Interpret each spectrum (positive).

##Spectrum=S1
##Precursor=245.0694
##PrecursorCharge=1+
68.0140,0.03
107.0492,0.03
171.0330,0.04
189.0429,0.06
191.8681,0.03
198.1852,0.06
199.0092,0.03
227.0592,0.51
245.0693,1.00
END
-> Likely metal adduct ion. This scan alone may not settle the call. Observed at 196 s.

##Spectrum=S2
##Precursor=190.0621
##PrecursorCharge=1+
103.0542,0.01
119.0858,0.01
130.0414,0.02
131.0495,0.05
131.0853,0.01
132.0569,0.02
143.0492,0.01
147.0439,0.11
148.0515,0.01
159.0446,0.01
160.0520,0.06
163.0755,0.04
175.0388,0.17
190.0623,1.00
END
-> Probably not a sample metabolite as such: calcium adduct ion, CaC5H14N2O3+. Observed at 193 s.

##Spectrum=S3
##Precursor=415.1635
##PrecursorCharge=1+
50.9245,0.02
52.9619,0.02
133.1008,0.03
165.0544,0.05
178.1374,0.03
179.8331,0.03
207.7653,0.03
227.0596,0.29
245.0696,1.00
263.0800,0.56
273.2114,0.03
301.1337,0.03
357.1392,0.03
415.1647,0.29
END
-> Ranked ion formulas (unconfirmed): C16H33O8P2+ (71% of fragment height); C21H29NaO5P+ (71% of fragment height). Observed at 196 s.

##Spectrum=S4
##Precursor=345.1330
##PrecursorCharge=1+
121.0284,0.11 [C7H5O2+]
158.1718,0.06
181.0508,0.07
182.0532,0.10
211.0759,0.07 [C14H11O2+ (C5H10O4 lost)]
226.0627,0.08
239.0700,0.46 [C15H11O3+ (C4H10O3 lost)]
239.1067,0.23 [C16H15O2+ (C3H6O4 lost)]
267.1021,0.10 [C17H15O3+ (C2H6O3 lost)]
285.1126,0.22 [C17H17O4+ (C2H4O2 lost)]
295.0980,0.07
299.0921,0.24 [C17H15O5+ (C2H6O lost)]
313.1057,1.00
345.1339,0.34 [C19H21O6+ (precursor)]
END
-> Likely formula C19H20O6 ([M+H]+, ion C19H21O6+). Observed at 199 s.

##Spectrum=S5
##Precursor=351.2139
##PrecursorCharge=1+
123.0805,0.03 [C8H11O+]
148.0250,0.03
191.7800,0.02
333.2031,0.14 [C18H30NaO4+ (H2O lost)]
337.0200,0.03
351.2149,1.00 [C18H32NaO5+ (precursor)]
END
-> Likely formula C18H32O5 ([M+Na]+, ion C18H32NaO5+). This scan alone may not settle the call. Observed at 208 s.

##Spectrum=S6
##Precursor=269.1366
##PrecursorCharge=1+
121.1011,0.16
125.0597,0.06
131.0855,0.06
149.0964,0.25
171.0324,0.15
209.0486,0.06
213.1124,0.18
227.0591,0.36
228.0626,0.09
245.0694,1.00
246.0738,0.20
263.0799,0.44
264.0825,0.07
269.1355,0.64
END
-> Fragments with one fitting formula: 131.0855 C10H11+, 125.0597 C7H9O2+, 121.1011 C9H13+. Observed at 194 s.

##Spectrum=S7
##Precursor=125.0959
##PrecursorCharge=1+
55.0183,0.11 [C3H3O+ (C5H10 lost)]
55.0547,0.65 [C4H7+ (C4H6O lost)]
67.0545,0.13 [C5H7+ (C3H6O lost)]
69.0338,0.11 [C4H5O+ (C4H8 lost)]
69.0701,0.17 [C5H9+ (C3H4O lost)]
79.0544,0.22 [C6H7+ (C2H6O lost)]
81.0700,0.38 [C6H9+ (C2H4O lost)]
83.0493,0.13 [C5H7O+ (C3H6 lost)]
84.9598,0.69
97.1012,0.33 [C7H13+ (CO lost)]
102.9702,0.18
107.0855,0.21 [C8H11+ (H2O lost)]
120.9807,0.08
125.0961,1.00 [C8H13O+ (precursor)]
END
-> Likely formula C8H12O ([M+H]+, ion C8H13O+). Observed at 194 s.

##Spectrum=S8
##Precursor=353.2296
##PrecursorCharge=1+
53.9479,0.02
55.9933,0.02
154.1689,0.02
335.2189,0.12 [C18H32NaO4+ (H2O lost)]
353.2301,1.00 [C18H34NaO5+ (precursor)]
END
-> Ion formula probably C18H34NaO5+. Observed at 203 s.

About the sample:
Organism: Homo sapiens
Instrument: Q Exactive
Treatment: sleep restriction/sleep loss
Extract: ethanol-water (9:1)
Material: stool
Time: visit 1
Method: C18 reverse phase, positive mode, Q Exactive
Project: ONR Primary - Stool
